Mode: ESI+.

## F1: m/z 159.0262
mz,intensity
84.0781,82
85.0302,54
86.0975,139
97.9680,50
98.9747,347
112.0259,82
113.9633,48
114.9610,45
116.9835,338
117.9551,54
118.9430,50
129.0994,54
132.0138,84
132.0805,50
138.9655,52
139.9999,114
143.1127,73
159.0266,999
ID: Reads as inorganic or metal-containing ion. This scan alone may not settle the call. Elutes at 0.5 min.

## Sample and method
Species: Mus musculus
MS platform: maXis
Preparation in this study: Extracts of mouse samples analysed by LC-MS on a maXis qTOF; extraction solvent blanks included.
Model: MUP-uPA
Genotype: wild type
Data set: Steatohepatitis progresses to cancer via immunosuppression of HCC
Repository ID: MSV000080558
